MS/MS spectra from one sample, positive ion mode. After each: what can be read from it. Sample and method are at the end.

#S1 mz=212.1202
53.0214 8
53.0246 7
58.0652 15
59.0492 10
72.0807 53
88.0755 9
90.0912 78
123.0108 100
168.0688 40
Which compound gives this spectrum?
Fragments with one fitting formula: 72.0807 C4H10N+, 58.0652 C3H8N+. The spectrum may be mixed. Elutes at 325 s. CE 40.

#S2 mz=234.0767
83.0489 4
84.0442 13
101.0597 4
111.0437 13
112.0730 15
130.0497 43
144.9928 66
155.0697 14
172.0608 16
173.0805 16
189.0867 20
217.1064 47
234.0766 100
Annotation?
Ion C7H17NNaO4S+, likely [M+Na]+ of C7H17NO4S; structure open. Class: Organic sulfonic acids and derivatives. The spectrum may be mixed. Elutes at 326 s. CE 40.
Candidates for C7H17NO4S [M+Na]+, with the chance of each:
- C[N+](C)(CCO)CCCS(=O)(=O)[O-] 40%
- 3-[3-hydroxypropyl(methyl)amino]propane-1-sulfonic acid, CN(CCCO)CCCS(=O)(=O)O 3%
- other 57%
Peak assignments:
- 83.0489 C5H7O+
- 84.0442 C4H6NO+
- 101.0597 C5H9O2+
- 111.0437 C6H7O2+
- 112.0730 C4H11NNaO+
- 130.0497 C5H8NO3+
- 144.9928 C3H6NaO3S+ (C4H11NO lost)
- 234.0766 precursor

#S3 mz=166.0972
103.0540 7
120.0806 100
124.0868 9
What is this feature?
Ion C8H12N3O+, likely [M+H]+ of C8H11N3O; structure open. The spectrum may be mixed. Elutes at 326 s. CE 40.

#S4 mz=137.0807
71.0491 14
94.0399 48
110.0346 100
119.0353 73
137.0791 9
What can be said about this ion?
Ion formula probably C5H13O4+. May be an in-source fragment. The spectrum may be mixed. Elutes at 326 s. CE 40.

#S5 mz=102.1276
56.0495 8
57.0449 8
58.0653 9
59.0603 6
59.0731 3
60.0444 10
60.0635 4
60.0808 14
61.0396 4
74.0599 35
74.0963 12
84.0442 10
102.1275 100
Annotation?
Ion formula C6H16N+; adduct and structure open. A better scan would help confirm this. The spectrum may be mixed. Elutes at 326 s. CE 40.

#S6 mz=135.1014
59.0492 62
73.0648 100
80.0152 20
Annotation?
Ion C6H15O3+, likely [M+H]+ of C6H14O3; structure open. Class: Organooxygen compounds. Elutes at 326 s. CE 40.
Candidates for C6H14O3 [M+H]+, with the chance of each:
- 1,2,6-Hexanetriol, OCCCCC(O)CO 36%
- Diglyme, COCCOCCOC 22%
- 2,3-dimethylbutane-1,1,3-triol, CC(C(O)O)C(C)(C)O 6%
- other 36%
Peak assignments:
- 59.0492 C3H7O+ (C3H8O2 lost)
- 73.0648 C4H9O+ (C2H6O2 lost)

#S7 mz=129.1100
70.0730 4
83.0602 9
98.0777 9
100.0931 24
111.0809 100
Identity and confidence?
Ion formula probably C7H14NO+. What was isolated is the M+1 isotope of that ion. The spectrum may be mixed. Elutes at 327 s. CE 40.

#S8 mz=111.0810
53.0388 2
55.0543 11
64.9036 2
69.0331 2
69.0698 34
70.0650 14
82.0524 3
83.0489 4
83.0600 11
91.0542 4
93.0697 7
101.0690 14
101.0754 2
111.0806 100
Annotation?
Precursor loses C2H2O to 69.0698. Fragments with one fitting formula: 93.0697 C7H9+, 83.0489 C5H7O+, 70.0650 C4H8N+, 69.0698 C5H9+, 69.0331 C4H5O+, 55.0543 C4H7+, 53.0388 C4H5+. The spectrum may be mixed. Elutes at 327 s. CE 40.

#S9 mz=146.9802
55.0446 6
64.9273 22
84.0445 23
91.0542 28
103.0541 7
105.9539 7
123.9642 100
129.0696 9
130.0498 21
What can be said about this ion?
Reads as inorganic or metal-containing ion. A better scan would help confirm this. The spectrum may be mixed. Elutes at 327 s. CE 40.

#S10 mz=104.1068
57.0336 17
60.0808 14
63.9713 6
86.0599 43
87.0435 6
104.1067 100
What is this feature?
Ion formula C5H14NO+; adduct and structure open. The spectrum may be mixed. Elutes at 328 s. CE 40.

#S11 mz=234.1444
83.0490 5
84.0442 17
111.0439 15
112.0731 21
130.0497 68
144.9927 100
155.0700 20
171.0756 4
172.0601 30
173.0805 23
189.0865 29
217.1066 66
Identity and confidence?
Ion formula probably C9H20N3O4+. The spectrum may be mixed. Elutes at 328 s. CE 40.

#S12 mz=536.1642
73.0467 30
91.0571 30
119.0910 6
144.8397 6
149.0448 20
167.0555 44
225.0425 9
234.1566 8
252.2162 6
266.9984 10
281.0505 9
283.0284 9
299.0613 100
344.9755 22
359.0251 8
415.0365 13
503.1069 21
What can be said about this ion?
Reads as siloxane background ion. Elutes at 328 s. CE 40.

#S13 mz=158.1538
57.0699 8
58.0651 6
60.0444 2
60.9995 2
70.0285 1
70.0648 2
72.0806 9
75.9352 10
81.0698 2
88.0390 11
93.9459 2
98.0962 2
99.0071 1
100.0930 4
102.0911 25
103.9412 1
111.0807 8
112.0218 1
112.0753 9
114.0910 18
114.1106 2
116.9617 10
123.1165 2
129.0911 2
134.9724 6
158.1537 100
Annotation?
Ion C9H20NO+, likely [M+H]+ of C9H19NO; structure open. Elutes at 328 s. CE 40.
Peak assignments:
- 57.0699 C4H9+
- 58.0651 C3H8N+
- 60.0444 C2H6NO+ (C7H14 lost)
- 70.0648 C4H8N+ (C5H12O lost)
- 72.0806 C4H10N+ (C5H10O lost)
- 81.0698 C6H9+ (C3H11NO lost)
- 98.0962 C6H12N+ (C3H8O lost)
- 102.0911 C5H12NO+ (C4H8 lost)
- 114.0910 C6H12NO+ (C3H8 lost)
- 123.1165 C9H15+ (H2O + NH3 lost)
- 158.1537 precursor

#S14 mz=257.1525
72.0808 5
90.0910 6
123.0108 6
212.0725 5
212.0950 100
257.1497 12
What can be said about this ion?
Precursor loses C2H7N to 212.0950. Fragments with one fitting formula: 90.0910 C4H12NO+, 72.0808 C4H10N+. Elutes at 329 s. CE 40.

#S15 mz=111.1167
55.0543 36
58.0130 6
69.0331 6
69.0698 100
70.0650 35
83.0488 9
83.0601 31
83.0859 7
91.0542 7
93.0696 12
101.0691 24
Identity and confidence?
Precursor loses C3H6 to 69.0698, C4H8 to 55.0543. Fragments with one fitting formula: 83.0859 C6H11+, 69.0698 C5H9+, 55.0543 C4H7+. The spectrum may be mixed. Elutes at 329 s. CE 40.

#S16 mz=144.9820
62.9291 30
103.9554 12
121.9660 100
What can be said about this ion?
Reads as inorganic or metal-containing ion. Elutes at 329 s. CE 40.

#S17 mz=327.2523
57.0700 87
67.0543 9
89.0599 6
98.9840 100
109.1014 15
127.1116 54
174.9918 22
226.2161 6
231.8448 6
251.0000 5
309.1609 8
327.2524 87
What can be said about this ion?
Ion formula C19H35O4+; adduct and structure open. May be an in-source fragment. Elutes at 329 s. CE 40.
Peak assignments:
- 57.0700 C4H9+
- 67.0543 C5H7+
- 109.1014 C8H13+
- 127.1116 C8H15O+
- 327.2524 precursor

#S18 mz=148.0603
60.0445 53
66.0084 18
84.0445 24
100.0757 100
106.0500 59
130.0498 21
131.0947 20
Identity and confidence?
Ion C5H10NO4+, likely [M+H]+ of C5H9NO4; structure open. Elutes at 329 s. CE 40.
Candidates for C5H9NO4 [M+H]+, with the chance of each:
- N-acetylserine, CC(=O)NC(CO)C(=O)O 33%
- glutamic acid, NC(CCC(=O)O)C(=O)O 8%
- other 59%
Peak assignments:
- 60.0445 C2H6NO+ (C3H4O3 lost)
- 84.0445 C4H6NO+ (CH2O2 + H2O lost)
- 106.0500 C3H8NO3+ (C2H2O lost)
- 130.0498 C5H8NO3+ (H2O lost)

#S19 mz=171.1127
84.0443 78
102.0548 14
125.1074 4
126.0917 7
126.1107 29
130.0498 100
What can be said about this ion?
Ion formula C8H15N2O2+; adduct and structure open. Some main peaks are unassigned, so the spectrum may be mixed. Elutes at 329 s. CE 40.

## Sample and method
Acquired on: Thermo Q Exactive HF-X Orbitrap
Study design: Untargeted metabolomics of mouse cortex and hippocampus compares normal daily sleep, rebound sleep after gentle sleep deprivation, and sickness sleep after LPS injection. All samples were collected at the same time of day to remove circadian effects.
Sample metadata: method: data-dependent MS/MS, positive mode; run type: pooled QC; chromatography: HILIC; SeQuant ZIC- pHILIC (150 x 2.1mm,5um); material: Brain
Title: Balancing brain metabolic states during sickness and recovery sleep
